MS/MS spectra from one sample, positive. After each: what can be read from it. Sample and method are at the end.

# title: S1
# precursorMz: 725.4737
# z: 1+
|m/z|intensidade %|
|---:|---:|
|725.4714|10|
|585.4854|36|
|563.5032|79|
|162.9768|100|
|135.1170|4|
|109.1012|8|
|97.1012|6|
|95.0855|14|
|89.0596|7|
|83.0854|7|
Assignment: Fragments with one fitting formula: 109.1012 C8H13+, 97.1012 C7H13+, 95.0855 C7H11+, 89.0596 C4H9O2+, 83.0854 C6H11+. Ranked ion formulas (unconfirmed): C38H71NaO9P+ 0.12. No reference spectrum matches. RT = 13.5 min

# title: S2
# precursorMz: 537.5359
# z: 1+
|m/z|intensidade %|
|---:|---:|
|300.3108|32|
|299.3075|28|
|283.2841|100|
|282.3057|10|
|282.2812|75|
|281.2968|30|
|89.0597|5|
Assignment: Composition C34H69N2O2+; not identified further. A better scan would help confirm this. RT = 13.5 min

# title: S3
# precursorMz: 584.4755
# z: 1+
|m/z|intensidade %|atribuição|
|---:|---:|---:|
|371.2277|42|C16H35O9+|
|327.2014|4|C14H31O8+|
|283.1755|5|C12H27O7+|
|177.1122|14|C8H17O4+|
|133.0859|62||
|89.0596|100|C4H9O2+|
|87.0440|5|C4H7O2+|
Assignment: Tentatively CCCCCCCCCCCCCCOCCOCCOCCOCCOCCOCCOCCOCCO or a related isomer (C30H62O9, [M+NH4]+). Class: Organooxygen compounds. RT = 13.4 min.
Ranked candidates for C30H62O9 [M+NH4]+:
  CCCCCCCCCCCCCCOCCOCCOCCOCCOCCOCCOCCOCCO, p=0.60
  not listed, p=0.40

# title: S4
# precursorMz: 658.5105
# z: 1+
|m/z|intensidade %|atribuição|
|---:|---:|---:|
|459.2802|28|C20H43O11+|
|177.1124|14|C8H17O4+|
|133.0860|63||
|89.0597|100|C4H9O2+|
|87.0440|8|C4H7O2+|
Assignment: Ion C33H72NO11+, likely [M+NH4]+ of C33H68O11; structure open. Class: Organooxygen compounds. RT = 13.5 min.
Ranked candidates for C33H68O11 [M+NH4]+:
  C13-Alcohol-10-ethoxylate, CCCCCCCCCCCCCOCCOCCOCCOCCOCCOCCOCCOCCOCCOCCO, p=0.23
  CCCCCCCCCCCC(C)OCCOCCOCCOCCOCCOCCOCCOCCOCCOCCO, p=0.20
  CC(C)CCCCCCCCCCOCCOCCOCCOCCOCCOCCOCCOCCOCCOCCO, p=0.05
  not listed, p=0.52

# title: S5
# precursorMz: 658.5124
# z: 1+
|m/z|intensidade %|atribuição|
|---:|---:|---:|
|460.2838|18||
|459.2800|12|C20H43O11+|
|177.1122|12|C8H17O4+|
|134.0892|13||
|133.0859|57||
|90.0630|13||
|89.0596|100|C4H9O2+|
|87.0439|8|C4H7O2+|
Assignment: Ion C33H72NO11+, likely [M+NH4]+ of C33H68O11; structure open. Class: Organooxygen compounds. RT = 13.4 min.
Ranked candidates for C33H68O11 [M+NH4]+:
  CCCCCCCCCCCC(C)OCCOCCOCCOCCOCCOCCOCCOCCOCCOCCO, p=0.21
  C13-Alcohol-10-ethoxylate, CCCCCCCCCCCCCOCCOCCOCCOCCOCCOCCOCCOCCOCCOCCO, p=0.17
  not listed, p=0.62

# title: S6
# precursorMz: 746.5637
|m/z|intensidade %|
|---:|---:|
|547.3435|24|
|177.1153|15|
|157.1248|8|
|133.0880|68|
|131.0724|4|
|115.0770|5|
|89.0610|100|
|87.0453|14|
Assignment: Best ion formula, uncertain: C37H80NO13+. RT = 13.5 min

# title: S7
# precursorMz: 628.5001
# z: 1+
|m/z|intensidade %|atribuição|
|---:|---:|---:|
|415.2541|34|C18H39O10+|
|177.1123|14|C8H17O4+|
|133.0859|63||
|89.0597|100|C4H9O2+|
|87.0440|7|C4H7O2+|
Assignment: Tentatively CCCCCCCCCCCCCCOCCOCCOCCOCCOCCOCCOCCOCCOCCO or a related isomer (C32H66O10, [M+NH4]+). Class: Organooxygen compounds. RT = 13.4 min.
Ranked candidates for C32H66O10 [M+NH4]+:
  CCCCCCCCCCCCCCOCCOCCOCCOCCOCCOCCOCCOCCOCCO, p=0.66
  not listed, p=0.34

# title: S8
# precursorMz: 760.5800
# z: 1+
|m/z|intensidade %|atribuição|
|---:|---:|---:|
|604.5443|8||
|548.3383|23||
|547.3354|15||
|221.1400|7||
|197.0078|6|C8H5O6+|
|195.0029|5||
|178.1160|6||
|177.1125|23|C8H17O4+|
|175.0963|5|C8H15O4+|
|134.0894|16||
|133.0860|91||
|90.0630|13||
|89.0596|100|C4H9O2+|
|87.0440|12|C4H7O2+|
Assignment: Ion C38H82NO13+, likely [M+NH4]+ of C38H78O13; structure open. Class: Organooxygen compounds. RT = 13.5 min.
Ranked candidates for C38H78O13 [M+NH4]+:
  CCCCCCCCCCCCCCOCCOCCOCCOCCOCCOCCOCCOCCOCCOCCOCCOCCO, p=0.52
  not listed, p=0.48

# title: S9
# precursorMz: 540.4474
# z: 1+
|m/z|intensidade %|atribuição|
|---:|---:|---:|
|327.2013|51|C14H31O8+|
|283.1756|4|C12H27O7+|
|239.1491|4|C10H23O6+|
|177.1123|12||
|133.0860|64||
|89.0597|100||
Assignment: Tentatively CCCCCCCCCCCCCCOCCOCCOCCOCCOCCOCCOCCO or a related isomer (C28H58O8, [M+NH4]+). Class: Organooxygen compounds. RT = 13.5 min.
Ranked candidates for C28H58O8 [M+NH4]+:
  CCCCCCCCCCCCCCOCCOCCOCCOCCOCCOCCOCCO, p=0.61
  not listed, p=0.39

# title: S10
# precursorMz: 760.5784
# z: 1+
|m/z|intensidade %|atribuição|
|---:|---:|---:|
|760.5793|9|C38H82NO13+ (precursor)|
|603.5360|7||
|547.3333|38|C24H51O13+|
|283.1769|4||
|221.1391|7|C10H21O5+|
|197.0078|6||
|195.0033|18||
|177.1125|21|C8H17O4+|
|175.0973|4|C8H15O4+|
|155.0108|4||
|133.0861|93||
|131.0705|4|C6H11O3+|
|89.0597|100|C4H9O2+|
|87.0441|11|C4H7O2+|
Assignment: Ion C38H82NO13+, likely [M+NH4]+ of C38H78O13; structure open. Class: Organooxygen compounds. RT = 13.4 min.
Ranked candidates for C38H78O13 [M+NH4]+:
  CCCCCCCCCCCCCCOCCOCCOCCOCCOCCOCCOCCOCCOCCOCCOCCOCCO, p=0.36
  CCCCCCCCCCCCC(C)OCCOCCOCCOCCOCCOCCOCCOCCOCCOCCOCCOCCO (in silico), p=0.03
  not listed, p=0.61

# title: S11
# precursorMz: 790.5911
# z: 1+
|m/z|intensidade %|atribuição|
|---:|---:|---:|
|790.5964|16|C39H84NO14+ (precursor)|
|591.3586|31|C26H55O14+|
|221.1382|5|C10H21O5+|
|177.1119|21|C8H17O4+|
|133.0855|86||
|131.0699|6|C6H11O3+|
|89.0593|100|C4H9O2+|
|87.0437|14|C4H7O2+|
Assignment: Ion C39H84NO14+, likely [M+NH4]+ of C39H80O14; structure open. Class: Organooxygen compounds. RT = 13.4 min.
Ranked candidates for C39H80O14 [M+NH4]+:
  CCCCCCCCCCCCCOCCOCCOCCOCCOCCOCCOCCOCCOCCOCCOCCOCCOCCO, p=0.30
  CCCCCCCCCCCC(C)OCCOCCOCCOCCOCCOCCOCCOCCOCCOCCOCCOCCOCCO (in silico), p=0.04
  CC(C)CCCCCCCCCCOCCOCCOCCOCCOCCOCCOCCOCCOCCOCCOCCOCCOCCO, p=0.04
  not listed, p=0.62

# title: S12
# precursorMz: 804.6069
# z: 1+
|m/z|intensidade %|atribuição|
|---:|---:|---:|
|591.3654|33||
|221.1405|7||
|177.1138|21||
|175.0978|5||
|133.0869|90||
|131.0710|5|C6H11O3+|
|89.0603|100|C4H9O2+|
|87.0446|14|C4H7O2+|
Assignment: Best ion formula, uncertain: C40H86NO14+. Class: Organooxygen compounds. RT = 13.4 min.
Ranked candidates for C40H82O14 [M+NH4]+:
  CCCCCCCCCCCCCCOCCOCCOCCOCCOCCOCCOCCOCCOCCOCCOCCOCCOCCO, p=0.42
  not listed, p=0.58

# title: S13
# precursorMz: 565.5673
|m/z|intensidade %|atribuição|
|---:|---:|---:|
|565.5664|8|C36H73N2O2+ (precursor)|
|327.3372|30|C20H43N2O+|
|310.3109|100|C20H40NO+|
|309.3268|33|C20H41N2+|
|299.3063|34|C18H39N2O+|
|282.2797|100|C18H36NO+|
|281.2958|33|C18H37N2+|
|95.0857|5|C7H11+|
Assignment: Likely N-[2-(hexadecanoylamino)ethyl]octadecanamide, CCCCCCCCCCCCCCCCCC(=O)NCCNC(=O)CCCCCCCCCCCCCCC or a close isomer (C36H72N2O2, [M+H]+). Class: Fatty Acyls. RT = 13.4 min.
Ranked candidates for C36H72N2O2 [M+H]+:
  N-[2-(hexadecanoylamino)ethyl]octadecanamide, CCCCCCCCCCCCCCCCCC(=O)NCCNC(=O)CCCCCCCCCCCCCCC, p=0.73
  not listed, p=0.27

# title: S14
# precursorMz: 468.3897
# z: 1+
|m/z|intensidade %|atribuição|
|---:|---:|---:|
|283.1751|54|C12H27O7+|
|239.1489|6|C10H23O6+|
|195.1226|5|C8H19O5+|
|177.1122|12||
|133.0859|56||
|89.0596|100||
Assignment: Ion C24H54NO7+, likely [M+NH4]+ of C24H50O7; structure open. Class: Organooxygen compounds. RT = 13.5 min.
Ranked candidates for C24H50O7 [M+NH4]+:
  Hexaethylene glycol monododecyl ether, CCCCCCCCCCCCOCCOCCOCCOCCOCCOCCO, p=0.38
  CCCCCCCCCCC(C)OCCOCCOCCOCCOCCOCCO (in silico), p=0.05
  not listed, p=0.57

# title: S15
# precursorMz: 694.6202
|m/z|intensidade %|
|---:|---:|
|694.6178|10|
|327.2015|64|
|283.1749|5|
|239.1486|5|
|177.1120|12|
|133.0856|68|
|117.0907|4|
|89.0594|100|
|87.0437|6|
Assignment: Fragments with one fitting formula: 89.0594 C4H9O2+, 87.0437 C4H7O2+. No confident formula. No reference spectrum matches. RT = 13.4 min

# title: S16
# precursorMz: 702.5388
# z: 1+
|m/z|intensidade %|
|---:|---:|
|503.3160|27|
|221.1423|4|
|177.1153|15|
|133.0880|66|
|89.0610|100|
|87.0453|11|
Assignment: Best ion formula, uncertain: C35H76NO12+. RT = 13.5 min

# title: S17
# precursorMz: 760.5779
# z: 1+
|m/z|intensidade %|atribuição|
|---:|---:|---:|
|760.5793|8|C38H82NO13+ (precursor)|
|603.5355|8||
|547.3325|35|C24H51O13+|
|283.1751|4|C12H27O7+|
|221.1385|7|C10H21O5+|
|197.0070|6||
|195.0025|17||
|177.1118|22|C8H17O4+|
|175.0966|5|C8H15O4+|
|155.0099|5||
|133.0855|85||
|131.0698|6|C6H11O3+|
|89.0593|100|C4H9O2+|
|87.0437|13|C4H7O2+|
Assignment: Ion C38H82NO13+, likely [M+NH4]+ of C38H78O13; structure open. Class: Organooxygen compounds. RT = 13.5 min.
Ranked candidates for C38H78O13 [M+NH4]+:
  CCCCCCCCCCCCCCOCCOCCOCCOCCOCCOCCOCCOCCOCCOCCOCCOCCO, p=0.36
  CCCCCCCCCCCCC(C)OCCOCCOCCOCCOCCOCCOCCOCCOCCOCCOCCOCCO (in silico), p=0.03
  not listed, p=0.61

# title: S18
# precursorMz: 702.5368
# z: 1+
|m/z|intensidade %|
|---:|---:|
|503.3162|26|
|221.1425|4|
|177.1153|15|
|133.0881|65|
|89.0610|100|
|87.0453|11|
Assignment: Best ion formula, uncertain: C35H76NO12+. RT = 13.4 min

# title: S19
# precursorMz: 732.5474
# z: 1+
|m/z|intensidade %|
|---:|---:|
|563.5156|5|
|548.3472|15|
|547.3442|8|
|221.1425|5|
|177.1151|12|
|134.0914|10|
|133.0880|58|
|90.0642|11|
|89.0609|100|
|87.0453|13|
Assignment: Best ion formula, uncertain: C36H78NO13+. RT = 13.4 min

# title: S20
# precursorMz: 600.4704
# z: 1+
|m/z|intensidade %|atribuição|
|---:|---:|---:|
|415.2539|29|C18H39O10+|
|177.1122|14|C8H17O4+|
|133.0859|60||
|89.0596|100|C4H9O2+|
|87.0440|7|C4H7O2+|
Assignment: Likely Polidocanol, CCCCCCCCCCCCOCCOCCOCCOCCOCCOCCOCCOCCOCCO or a close isomer (C30H62O10, [M+NH4]+). Class: Organooxygen compounds. RT = 13.5 min.
Ranked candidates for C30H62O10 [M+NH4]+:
  Polidocanol, CCCCCCCCCCCCOCCOCCOCCOCCOCCOCCOCCOCCOCCO, p=0.72
  not listed, p=0.28

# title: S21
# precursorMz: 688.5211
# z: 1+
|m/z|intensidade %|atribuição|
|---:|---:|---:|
|504.3112|15||
|503.3083|8|C22H47O12+|
|177.1126|11|C8H17O4+|
|134.0894|12||
|133.0860|59||
|90.0630|12||
|89.0596|100|C4H9O2+|
|87.0440|11|C4H7O2+|
Assignment: Ion C34H74NO12+, likely [M+NH4]+ of C34H70O12; structure open. Class: Organooxygen compounds. RT = 13.5 min.
Ranked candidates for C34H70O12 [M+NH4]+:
  CCCCCCCCCCCCOCCOCCOCCOCCOCCOCCOCCOCCOCCOCCOCCO, p=0.36
  CCCCCCCCCCC(C)OCCOCCOCCOCCOCCOCCOCCOCCOCCOCCOCCO (in silico), p=0.04
  not listed, p=0.60

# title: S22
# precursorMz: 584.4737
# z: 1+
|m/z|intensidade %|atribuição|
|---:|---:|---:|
|371.2278|42|C16H35O9+|
|327.2016|4|C14H31O8+|
|283.1757|4|C12H27O7+|
|177.1123|14|C8H17O4+|
|133.0859|62||
|89.0597|100|C4H9O2+|
|87.0440|5|C4H7O2+|
Assignment: Tentatively CCCCCCCCCCCCCCOCCOCCOCCOCCOCCOCCOCCOCCO or a related isomer (C30H62O9, [M+NH4]+). Class: Organooxygen compounds. RT = 13.5 min.
Ranked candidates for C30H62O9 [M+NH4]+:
  CCCCCCCCCCCCCCOCCOCCOCCOCCOCCOCCOCCOCCO, p=0.60
  not listed, p=0.40

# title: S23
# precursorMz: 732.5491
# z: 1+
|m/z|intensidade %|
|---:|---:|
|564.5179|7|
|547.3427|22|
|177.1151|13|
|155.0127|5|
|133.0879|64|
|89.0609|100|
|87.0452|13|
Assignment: Composition C36H78NO13+; not identified further. A better scan would help confirm this. RT = 13.5 min

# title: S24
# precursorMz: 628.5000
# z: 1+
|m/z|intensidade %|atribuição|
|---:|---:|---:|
|415.2542|34|C18H39O10+|
|177.1123|14|C8H17O4+|
|133.0860|63||
|89.0597|100|C4H9O2+|
|87.0441|7|C4H7O2+|
Assignment: Tentatively CCCCCCCCCCCCCCOCCOCCOCCOCCOCCOCCOCCOCCOCCO or a related isomer (C32H66O10, [M+NH4]+). Class: Organooxygen compounds. RT = 13.5 min.
Ranked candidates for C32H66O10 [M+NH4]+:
  CCCCCCCCCCCCCCOCCOCCOCCOCCOCCOCCOCCOCCOCCO, p=0.66
  not listed, p=0.34

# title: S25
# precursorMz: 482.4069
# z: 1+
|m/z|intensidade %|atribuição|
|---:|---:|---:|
|284.1793|34||
|283.1757|37|C12H27O7+|
|195.1227|4|C8H19O5+|
|178.1156|4||
|177.1120|9||
|134.0891|15||
|133.0857|52||
|90.0628|18||
|89.0594|100||
Assignment: Ion C25H56NO7+, likely [M+NH4]+ of C25H52O7; structure open. Class: Organooxygen compounds. RT = 13.5 min.
Ranked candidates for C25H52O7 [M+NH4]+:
  CCCCCCCCCCCCCOCCOCCOCCOCCOCCOCCO, p=0.28
  CCCCCCCCCCCC(C)OCCOCCOCCOCCOCCOCCO (in silico), p=0.06
  not listed, p=0.66

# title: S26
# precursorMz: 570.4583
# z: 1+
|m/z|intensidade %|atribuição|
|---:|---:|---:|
|373.2378|20||
|372.2357|16||
|371.2318|10||
|178.1174|5||
|177.1139|10||
|135.0917|6||
|134.0903|18||
|133.0869|58||
|91.0646|6||
|90.0636|17||
|89.0602|100|C4H9O2+|
|87.0445|6|C4H7O2+|
Assignment: Best ion formula, uncertain: C29H64NO9+. The call may need more than this one scan. RT = 13.5 min

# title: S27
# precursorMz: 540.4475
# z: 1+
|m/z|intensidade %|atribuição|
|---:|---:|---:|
|327.2013|54|C14H31O8+|
|283.1757|5|C12H27O7+|
|239.1491|5|C10H23O6+|
|177.1123|12||
|133.0860|68||
|89.0597|100||
Assignment: Tentatively CCCCCCCCCCCCCCOCCOCCOCCOCCOCCOCCOCCO or a related isomer (C28H58O8, [M+NH4]+). Class: Organooxygen compounds. RT = 13.4 min.
Ranked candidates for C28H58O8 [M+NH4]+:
  CCCCCCCCCCCCCCOCCOCCOCCOCCOCCOCCOCCO, p=0.61
  not listed, p=0.39

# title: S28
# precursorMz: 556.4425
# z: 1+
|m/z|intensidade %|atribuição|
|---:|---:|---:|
|371.2278|38|C16H35O9+|
|327.2015|4|C14H31O8+|
|283.1758|4|C12H27O7+|
|177.1123|14|C8H17O4+|
|133.0860|61||
|89.0597|100|C4H9O2+|
|87.0441|5|C4H7O2+|
Assignment: Likely Octaethylene glycol monododecyl ether, CCCCCCCCCCCCOCCOCCOCCOCCOCCOCCOCCOCCO or a close isomer (C28H58O9, [M+NH4]+). Class: Organooxygen compounds. RT = 13.4 min.
Ranked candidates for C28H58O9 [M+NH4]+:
  Octaethylene glycol monododecyl ether, CCCCCCCCCCCCOCCOCCOCCOCCOCCOCCOCCOCCO, p=0.71
  not listed, p=0.29

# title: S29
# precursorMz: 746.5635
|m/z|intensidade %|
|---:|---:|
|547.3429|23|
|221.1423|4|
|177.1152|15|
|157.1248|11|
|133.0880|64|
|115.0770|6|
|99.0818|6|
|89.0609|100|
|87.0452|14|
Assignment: Best ion formula, uncertain: C37H80NO13+. RT = 13.6 min

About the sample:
Organism or sample type: Escherichia coli
Instrument: Orbitrap ID-X
Preparation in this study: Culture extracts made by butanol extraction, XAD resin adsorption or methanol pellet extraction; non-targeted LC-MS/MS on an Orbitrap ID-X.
Method: Orbitrap ID-X LC-MS/MS
Extract: XAD resin
Medium: M20
Project: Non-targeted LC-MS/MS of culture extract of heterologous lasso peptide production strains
